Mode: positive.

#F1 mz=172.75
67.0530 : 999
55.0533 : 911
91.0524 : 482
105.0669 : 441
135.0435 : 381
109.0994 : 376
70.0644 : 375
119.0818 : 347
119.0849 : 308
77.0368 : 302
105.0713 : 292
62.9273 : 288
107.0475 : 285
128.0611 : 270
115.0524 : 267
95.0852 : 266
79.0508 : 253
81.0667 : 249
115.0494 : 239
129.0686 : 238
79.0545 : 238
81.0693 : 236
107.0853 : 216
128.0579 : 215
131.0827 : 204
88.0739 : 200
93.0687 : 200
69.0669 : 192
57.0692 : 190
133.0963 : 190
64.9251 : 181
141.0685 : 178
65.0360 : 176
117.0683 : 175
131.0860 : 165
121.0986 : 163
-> No confident formula. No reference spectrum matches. Retention time: 12.5 min.

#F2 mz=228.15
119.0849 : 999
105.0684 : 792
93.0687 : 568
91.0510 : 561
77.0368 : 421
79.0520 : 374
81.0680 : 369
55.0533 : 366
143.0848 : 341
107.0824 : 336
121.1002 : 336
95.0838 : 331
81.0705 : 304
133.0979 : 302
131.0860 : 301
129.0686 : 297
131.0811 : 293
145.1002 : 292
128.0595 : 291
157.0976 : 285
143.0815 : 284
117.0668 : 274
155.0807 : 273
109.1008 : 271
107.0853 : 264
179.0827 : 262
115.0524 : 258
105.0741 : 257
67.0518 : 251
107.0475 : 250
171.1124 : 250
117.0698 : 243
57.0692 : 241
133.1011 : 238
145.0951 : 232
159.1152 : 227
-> Fragments with one fitting formula: 133.1011 C10H13+, 131.0860 C10H11+, 117.0698 C9H9+, 109.1008 C8H13+, 107.0853 C8H11+. No confident formula. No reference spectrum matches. Retention time: 12.5 min.

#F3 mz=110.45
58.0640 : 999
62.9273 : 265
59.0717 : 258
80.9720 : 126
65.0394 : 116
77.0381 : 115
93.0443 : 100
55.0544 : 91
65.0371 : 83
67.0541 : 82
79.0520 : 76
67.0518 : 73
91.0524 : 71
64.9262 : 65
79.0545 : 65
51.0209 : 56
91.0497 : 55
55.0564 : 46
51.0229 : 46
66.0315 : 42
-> No confident formula. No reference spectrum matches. Retention time: 12.6 min.

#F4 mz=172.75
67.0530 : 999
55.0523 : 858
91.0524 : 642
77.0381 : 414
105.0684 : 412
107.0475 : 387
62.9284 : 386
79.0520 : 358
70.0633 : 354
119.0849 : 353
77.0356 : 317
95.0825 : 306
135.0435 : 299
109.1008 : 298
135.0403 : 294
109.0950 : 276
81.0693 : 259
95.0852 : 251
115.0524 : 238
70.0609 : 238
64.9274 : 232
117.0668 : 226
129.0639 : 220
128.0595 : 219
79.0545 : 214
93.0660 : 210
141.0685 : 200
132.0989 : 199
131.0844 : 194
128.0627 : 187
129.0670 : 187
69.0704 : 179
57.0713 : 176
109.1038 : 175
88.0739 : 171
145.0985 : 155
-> No confident formula. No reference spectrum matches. Retention time: 12.6 min.

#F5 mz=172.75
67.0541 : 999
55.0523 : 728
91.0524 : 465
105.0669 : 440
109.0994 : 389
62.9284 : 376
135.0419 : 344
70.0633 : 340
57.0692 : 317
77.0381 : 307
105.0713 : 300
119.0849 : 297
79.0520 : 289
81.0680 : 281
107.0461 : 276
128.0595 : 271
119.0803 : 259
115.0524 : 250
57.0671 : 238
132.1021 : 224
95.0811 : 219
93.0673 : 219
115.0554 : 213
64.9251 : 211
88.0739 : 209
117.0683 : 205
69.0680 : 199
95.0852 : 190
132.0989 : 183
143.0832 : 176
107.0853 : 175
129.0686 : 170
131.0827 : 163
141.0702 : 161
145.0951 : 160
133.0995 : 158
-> No confident formula. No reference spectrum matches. Retention time: 12.6 min.

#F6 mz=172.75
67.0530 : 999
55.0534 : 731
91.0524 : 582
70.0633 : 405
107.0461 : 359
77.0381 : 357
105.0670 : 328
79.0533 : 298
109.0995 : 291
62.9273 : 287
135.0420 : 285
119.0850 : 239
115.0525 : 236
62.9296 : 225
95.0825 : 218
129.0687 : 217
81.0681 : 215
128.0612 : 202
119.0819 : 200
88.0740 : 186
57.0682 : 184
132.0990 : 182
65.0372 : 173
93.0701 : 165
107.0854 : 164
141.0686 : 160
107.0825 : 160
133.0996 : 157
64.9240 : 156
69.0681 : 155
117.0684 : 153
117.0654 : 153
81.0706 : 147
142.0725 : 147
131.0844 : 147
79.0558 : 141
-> No confident formula. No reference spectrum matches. Retention time: 12.6 min.

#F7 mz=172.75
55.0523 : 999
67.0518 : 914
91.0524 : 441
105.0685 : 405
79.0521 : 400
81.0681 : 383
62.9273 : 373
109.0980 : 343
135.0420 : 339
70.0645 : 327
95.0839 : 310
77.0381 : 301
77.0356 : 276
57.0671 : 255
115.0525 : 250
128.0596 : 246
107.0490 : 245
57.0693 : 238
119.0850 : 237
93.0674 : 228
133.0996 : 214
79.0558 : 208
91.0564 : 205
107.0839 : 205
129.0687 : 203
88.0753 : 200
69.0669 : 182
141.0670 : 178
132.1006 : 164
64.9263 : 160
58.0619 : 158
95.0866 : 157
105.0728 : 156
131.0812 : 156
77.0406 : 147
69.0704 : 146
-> No confident formula. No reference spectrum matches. Retention time: 12.6 min.

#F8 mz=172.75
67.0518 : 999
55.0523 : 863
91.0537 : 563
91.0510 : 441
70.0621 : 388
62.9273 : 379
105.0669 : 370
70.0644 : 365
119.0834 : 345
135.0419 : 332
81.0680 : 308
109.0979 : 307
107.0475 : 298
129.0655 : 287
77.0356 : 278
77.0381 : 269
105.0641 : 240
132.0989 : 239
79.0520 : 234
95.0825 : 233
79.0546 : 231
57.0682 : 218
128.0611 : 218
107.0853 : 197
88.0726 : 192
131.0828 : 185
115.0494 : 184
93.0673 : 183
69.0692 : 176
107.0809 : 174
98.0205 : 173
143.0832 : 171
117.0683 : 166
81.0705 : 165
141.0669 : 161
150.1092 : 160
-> No confident formula. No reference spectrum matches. Retention time: 12.6 min.

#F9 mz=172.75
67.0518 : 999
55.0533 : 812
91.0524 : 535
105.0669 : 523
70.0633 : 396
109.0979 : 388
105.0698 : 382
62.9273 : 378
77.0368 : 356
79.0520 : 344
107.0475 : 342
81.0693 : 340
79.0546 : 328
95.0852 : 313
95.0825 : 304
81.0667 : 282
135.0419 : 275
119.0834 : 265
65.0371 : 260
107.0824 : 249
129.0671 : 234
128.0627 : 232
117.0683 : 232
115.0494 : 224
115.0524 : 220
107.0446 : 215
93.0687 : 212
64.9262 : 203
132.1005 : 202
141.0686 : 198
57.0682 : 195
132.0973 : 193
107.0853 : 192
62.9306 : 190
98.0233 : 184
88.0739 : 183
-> No confident formula. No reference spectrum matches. Retention time: 12.6 min.

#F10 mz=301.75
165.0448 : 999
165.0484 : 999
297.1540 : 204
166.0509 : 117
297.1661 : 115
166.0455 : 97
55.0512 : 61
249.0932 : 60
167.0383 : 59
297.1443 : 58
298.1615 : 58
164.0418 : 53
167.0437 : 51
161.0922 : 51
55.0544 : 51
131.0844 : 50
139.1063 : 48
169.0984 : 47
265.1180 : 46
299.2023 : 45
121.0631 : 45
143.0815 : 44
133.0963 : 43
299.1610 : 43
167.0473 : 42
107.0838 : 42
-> Fragments with one fitting formula: 55.0544 C4H7+. No confident formula. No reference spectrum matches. Retention time: 12.6 min.

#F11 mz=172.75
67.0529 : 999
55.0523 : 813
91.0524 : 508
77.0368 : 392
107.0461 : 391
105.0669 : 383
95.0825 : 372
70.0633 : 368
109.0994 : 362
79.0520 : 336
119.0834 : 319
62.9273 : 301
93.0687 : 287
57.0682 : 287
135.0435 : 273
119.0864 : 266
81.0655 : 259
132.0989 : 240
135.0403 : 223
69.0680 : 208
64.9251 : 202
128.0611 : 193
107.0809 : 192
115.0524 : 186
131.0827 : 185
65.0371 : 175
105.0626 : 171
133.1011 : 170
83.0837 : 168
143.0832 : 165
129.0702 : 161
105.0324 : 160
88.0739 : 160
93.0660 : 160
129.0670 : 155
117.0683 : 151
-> No confident formula. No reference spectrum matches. Retention time: 12.6 min.

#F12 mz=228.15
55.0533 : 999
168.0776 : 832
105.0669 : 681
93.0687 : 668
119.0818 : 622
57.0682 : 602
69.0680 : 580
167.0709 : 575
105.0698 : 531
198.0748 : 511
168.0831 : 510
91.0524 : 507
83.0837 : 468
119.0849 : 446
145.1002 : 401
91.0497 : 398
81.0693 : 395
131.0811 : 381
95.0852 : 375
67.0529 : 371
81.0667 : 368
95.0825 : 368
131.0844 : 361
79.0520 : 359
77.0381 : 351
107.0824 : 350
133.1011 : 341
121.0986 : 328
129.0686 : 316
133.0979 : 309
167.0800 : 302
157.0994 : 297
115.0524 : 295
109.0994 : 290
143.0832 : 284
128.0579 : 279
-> Fragments with one fitting formula: 133.1011 C10H13+, 105.0698 C8H9+, 95.0852 C7H11+. No confident formula. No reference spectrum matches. Retention time: 12.6 min.

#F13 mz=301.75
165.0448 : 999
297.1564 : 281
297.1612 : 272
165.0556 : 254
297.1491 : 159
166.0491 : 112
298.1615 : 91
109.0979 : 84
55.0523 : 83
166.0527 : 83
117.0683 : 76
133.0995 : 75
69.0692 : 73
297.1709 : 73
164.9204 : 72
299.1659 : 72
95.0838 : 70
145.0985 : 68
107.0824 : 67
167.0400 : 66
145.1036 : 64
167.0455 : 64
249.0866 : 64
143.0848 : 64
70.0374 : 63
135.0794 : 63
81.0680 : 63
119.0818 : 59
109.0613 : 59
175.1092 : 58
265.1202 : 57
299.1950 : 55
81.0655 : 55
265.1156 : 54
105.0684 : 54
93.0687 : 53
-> No confident formula. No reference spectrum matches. Retention time: 12.6 min.

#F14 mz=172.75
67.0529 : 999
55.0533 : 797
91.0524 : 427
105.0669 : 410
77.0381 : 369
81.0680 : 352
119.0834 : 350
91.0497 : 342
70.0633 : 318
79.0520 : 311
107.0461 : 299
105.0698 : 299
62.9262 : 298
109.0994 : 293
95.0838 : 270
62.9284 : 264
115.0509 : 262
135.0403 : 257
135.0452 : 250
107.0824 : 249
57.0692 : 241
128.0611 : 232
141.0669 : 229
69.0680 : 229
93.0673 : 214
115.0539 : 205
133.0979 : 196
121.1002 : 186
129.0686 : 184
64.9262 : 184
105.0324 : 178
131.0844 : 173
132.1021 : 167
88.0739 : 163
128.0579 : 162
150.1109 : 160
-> No confident formula. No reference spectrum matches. Retention time: 12.6 min.

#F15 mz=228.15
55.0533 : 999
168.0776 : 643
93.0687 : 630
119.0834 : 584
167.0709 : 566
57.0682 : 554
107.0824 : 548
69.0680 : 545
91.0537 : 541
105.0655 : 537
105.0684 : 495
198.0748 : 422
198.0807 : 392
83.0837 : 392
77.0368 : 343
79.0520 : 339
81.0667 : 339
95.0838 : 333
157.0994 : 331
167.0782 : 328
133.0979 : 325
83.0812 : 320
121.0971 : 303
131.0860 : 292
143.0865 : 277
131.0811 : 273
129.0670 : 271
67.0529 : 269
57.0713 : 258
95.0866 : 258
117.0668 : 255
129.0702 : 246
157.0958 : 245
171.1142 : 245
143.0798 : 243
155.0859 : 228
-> Fragments with one fitting formula: 155.0859 C12H11+, 131.0860 C10H11+, 129.0702 C10H9+, 121.0971 C4H13N2O2+. No confident formula. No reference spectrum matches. Retention time: 12.6 min.

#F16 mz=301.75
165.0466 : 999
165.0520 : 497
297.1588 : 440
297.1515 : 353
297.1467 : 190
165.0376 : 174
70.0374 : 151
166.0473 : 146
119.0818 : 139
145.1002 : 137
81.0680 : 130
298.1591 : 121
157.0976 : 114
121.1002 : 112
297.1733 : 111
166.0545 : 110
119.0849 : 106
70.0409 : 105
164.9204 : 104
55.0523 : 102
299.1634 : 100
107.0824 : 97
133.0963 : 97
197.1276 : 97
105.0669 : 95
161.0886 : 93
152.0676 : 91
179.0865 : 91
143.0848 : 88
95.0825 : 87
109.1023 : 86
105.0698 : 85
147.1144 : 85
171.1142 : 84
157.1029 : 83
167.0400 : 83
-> No confident formula. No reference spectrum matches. Retention time: 12.6 min.

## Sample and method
Source given for the study: Water
Study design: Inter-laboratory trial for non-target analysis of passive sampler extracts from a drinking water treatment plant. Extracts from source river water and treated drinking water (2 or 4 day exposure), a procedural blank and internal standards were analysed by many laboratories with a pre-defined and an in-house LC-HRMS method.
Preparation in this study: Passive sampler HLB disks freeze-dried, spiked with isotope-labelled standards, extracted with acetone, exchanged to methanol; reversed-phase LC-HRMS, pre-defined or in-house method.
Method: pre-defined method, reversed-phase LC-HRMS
Material: river water passive sampler extract
Accession: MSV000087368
